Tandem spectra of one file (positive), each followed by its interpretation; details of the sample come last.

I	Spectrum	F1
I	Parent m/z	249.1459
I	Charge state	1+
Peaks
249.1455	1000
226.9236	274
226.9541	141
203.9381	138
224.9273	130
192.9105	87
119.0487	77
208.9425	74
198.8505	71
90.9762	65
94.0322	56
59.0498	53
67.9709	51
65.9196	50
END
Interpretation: Likely inorganic or metal-containing ion. This scan alone may not settle the call. (p = 0.78). Retention time: 3.6 min.

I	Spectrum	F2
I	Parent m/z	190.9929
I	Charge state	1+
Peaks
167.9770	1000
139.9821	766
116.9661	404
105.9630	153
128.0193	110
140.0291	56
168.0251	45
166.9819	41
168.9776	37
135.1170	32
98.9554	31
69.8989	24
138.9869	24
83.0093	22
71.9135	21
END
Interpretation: Likely inorganic or metal-containing ion. (p = 0.80). Retention time: 3.6 min.

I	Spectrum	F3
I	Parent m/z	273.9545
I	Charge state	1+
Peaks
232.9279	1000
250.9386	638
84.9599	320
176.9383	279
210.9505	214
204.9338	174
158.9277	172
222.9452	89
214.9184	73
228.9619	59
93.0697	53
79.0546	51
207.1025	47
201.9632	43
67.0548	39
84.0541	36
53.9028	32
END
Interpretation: Likely inorganic or metal-containing ion. (p = 0.80). Retention time: 3.6 min.

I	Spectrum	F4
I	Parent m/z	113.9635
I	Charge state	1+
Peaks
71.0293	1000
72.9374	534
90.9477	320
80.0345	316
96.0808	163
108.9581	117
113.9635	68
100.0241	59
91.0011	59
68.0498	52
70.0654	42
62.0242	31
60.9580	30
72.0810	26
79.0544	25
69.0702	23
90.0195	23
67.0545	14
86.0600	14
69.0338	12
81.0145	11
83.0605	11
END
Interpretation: Reads as iron adduct ion (FeC2H4NO+). This scan alone may not settle the call. (p = 0.95). Retention time: 3.6 min.

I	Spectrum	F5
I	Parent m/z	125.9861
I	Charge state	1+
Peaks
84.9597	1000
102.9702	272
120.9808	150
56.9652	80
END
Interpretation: Reads as calcium adduct ion (CaC3H4NO2+). (p = 0.65). Retention time: 3.6 min.

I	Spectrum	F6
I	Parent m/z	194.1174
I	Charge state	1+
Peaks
194.1175	1000 precursor
135.0440	531 C8H7O2+ (loss of C3H9N)
58.0656	154 C3H8N+ (loss of C8H8O2)
89.0597	32
107.0491	27 C7H7O+ (loss of C4H9NO)
136.0476	17
170.9727	16
142.9781	9
133.0859	8
END
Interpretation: [M]+ of C11H16NO2; best candidate, uncertain: (4-carboxyphenyl)methyl-trimethylazanium, C[N+](C)(C)Cc1ccc(C(=O)O)cc1. (p = 0.58). Retention time: 3.6 min.
Possible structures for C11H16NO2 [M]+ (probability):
- (4-carboxyphenyl)methyl-trimethylazanium, C[N+](C)(C)Cc1ccc(C(=O)O)cc1: 58%
- (3-carboxyphenyl)methyl-trimethylazanium, C[N+](C)(C)Cc1cccc(C(=O)O)c1: 6%
- not listed: 36%

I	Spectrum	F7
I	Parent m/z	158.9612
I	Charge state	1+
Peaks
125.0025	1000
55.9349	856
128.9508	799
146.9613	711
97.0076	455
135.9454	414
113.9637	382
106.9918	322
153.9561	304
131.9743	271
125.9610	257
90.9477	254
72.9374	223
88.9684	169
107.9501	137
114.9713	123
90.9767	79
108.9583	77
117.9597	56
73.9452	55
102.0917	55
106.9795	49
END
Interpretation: Likely inorganic or metal-containing ion. (p = 0.80). Retention time: 3.7 min.

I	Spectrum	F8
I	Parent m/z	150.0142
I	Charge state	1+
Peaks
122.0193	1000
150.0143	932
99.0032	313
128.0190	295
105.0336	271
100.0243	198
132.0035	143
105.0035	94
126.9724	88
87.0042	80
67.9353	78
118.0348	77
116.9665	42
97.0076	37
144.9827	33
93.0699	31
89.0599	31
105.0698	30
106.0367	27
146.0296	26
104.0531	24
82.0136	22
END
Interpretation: Reads as magnesium adduct ion (MgC4H7O3Na+). (p = 0.51). Retention time: 3.7 min.

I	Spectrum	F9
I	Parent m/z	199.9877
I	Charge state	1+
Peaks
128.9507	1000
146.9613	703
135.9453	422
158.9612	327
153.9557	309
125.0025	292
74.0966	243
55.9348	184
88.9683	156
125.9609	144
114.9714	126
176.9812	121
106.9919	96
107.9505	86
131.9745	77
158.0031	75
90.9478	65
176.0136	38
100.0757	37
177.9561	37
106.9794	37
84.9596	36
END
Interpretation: Likely inorganic or metal-containing ion. (p = 0.80). Retention time: 3.7 min.

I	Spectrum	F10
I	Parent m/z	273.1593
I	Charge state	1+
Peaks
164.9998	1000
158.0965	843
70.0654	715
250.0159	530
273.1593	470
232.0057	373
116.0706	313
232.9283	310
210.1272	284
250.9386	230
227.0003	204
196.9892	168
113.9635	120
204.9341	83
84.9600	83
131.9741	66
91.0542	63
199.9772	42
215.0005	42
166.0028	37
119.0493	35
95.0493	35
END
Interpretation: Ion formula probably C16H21N2O2+. Some main peaks are unassigned, so the spectrum may be mixed. Retention time: 3.7 min.

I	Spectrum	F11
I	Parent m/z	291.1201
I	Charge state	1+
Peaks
291.1197	1000 precursor
259.0940	947 C13H16NaO4+ (loss of CH4O)
119.0493	531 C8H7O+ (loss of C6H13NaO4)
140.0682	245
274.1073	144
81.0700	92 C6H9+
250.0154	83
268.0282	78
161.9643	72
221.2671	64
150.1362	61
84.9596	59
105.1007	58
END
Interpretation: Ion formula probably C14H20NaO5+. (p = 0.62). Retention time: 3.7 min.

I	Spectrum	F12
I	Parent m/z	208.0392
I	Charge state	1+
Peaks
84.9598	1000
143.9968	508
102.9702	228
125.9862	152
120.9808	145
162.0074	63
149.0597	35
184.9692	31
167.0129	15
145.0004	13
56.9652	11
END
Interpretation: Reads as calcium adduct ion (CaC7H10N3O2+). (p = 0.80). Retention time: 3.7 min.

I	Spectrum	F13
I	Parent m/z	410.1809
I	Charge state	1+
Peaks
234.1488	1000 C14H20NO2+ (loss of C6H8O6)
218.1170	279 C13H16NO2+ (loss of C7H12O6)
410.1814	260 precursor
235.1519	61
394.1507	60 C19H24NO8+ (loss of CH4)
219.1213	59
322.1360	34
85.0288	33
86.0963	33
END
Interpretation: C20H28NO8+; most likely C20H27NO8 as [M+H]+. No structure assigned. (p = 0.73). Retention time: 3.7 min.

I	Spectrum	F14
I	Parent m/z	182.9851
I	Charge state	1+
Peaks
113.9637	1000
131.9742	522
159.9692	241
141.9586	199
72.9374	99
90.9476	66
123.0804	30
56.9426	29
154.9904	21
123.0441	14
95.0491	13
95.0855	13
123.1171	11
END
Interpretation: Likely inorganic or metal-containing ion. (p = 0.80). Retention time: 3.8 min.

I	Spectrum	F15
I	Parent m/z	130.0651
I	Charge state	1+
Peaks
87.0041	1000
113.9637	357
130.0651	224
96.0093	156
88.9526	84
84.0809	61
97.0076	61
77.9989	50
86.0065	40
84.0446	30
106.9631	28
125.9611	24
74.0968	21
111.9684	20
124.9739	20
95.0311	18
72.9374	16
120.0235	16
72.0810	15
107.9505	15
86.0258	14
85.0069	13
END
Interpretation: Ion formula probably C9H8N+. May be an in-source fragment. Some main peaks are unassigned, so the spectrum may be mixed. Retention time: 3.8 min.

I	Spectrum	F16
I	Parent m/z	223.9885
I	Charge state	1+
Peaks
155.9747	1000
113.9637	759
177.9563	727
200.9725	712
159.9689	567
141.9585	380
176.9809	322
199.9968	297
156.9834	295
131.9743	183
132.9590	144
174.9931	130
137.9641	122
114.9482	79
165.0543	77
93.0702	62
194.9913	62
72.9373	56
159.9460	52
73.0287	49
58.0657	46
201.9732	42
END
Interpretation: Likely inorganic or metal-containing ion. (p = 0.80). Retention time: 3.8 min.

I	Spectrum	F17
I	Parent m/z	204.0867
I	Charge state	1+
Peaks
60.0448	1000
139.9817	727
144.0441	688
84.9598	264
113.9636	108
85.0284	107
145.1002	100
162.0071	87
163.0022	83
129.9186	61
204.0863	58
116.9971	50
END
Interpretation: Ion formula probably C8H14NO5+. This spectrum alone may not be enough to confirm it. Some main peaks are unassigned, so the spectrum may be mixed. Retention time: 3.8 min.

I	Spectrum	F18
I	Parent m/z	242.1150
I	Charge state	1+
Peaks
181.0858	1000 C11H12NNa+•
242.1155	768 precursor
182.0893	268
135.0804	168 C9H11O+ (loss of C4H6NNaO)
197.0127	65
58.0654	57 C3H8N+ (loss of C10H9NaO2)
159.9698	54
225.1129	53
215.0233	47
123.0435	45 C7H7O2+ (loss of C6H10NNa)
113.0588	40 C6H9O2+ (loss of C7H8NNa)
53.0049	32
50.9864	30
END
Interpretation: Ion formula probably C13H17NNaO2+. Another ion of the same compound would help confirm this. (p = 0.88). Retention time: 3.8 min.

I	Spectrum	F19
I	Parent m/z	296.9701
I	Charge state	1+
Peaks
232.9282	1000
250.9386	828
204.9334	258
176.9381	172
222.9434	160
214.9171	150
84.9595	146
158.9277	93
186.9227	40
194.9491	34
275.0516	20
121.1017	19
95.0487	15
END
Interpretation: Likely inorganic or metal-containing ion. (p = 0.80). Retention time: 3.8 min.

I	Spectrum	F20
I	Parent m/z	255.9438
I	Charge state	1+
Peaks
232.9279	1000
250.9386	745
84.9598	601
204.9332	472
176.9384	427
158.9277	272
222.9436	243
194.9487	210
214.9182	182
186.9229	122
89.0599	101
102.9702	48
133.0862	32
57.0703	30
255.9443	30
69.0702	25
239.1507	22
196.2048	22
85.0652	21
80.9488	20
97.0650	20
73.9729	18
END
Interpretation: Likely inorganic or metal-containing ion. (p = 0.80). Retention time: 3.8 min.

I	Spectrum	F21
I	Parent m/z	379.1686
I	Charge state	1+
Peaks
202.1225	1000 C13H16NO+ (loss of C6H11NO3S)
216.1378	180 C14H18NO+ (loss of C5H9NO3S)
217.1459	120 C14H19NO+•
234.0961	62
379.1702	52 precursor
203.1265	44
363.1406	39
181.1213	36
138.9185	26
64.0228	23
61.0749	22
52.9073	19
END
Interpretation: Ion formula probably C19H27N2O4S+. This scan alone may not settle the call. (p = 0.89). Retention time: 3.8 min.
Possible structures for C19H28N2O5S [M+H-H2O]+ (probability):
- CC(C)(CO)C(O)C(=O)NCCC(=O)NCCSC(=O)Cc1ccccc1 (in silico): 11%
- not listed: 89%

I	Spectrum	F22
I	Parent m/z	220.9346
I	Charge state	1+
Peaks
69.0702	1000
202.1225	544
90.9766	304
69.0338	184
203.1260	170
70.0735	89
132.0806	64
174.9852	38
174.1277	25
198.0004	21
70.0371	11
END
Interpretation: Unknown. Retention time: 3.8 min.
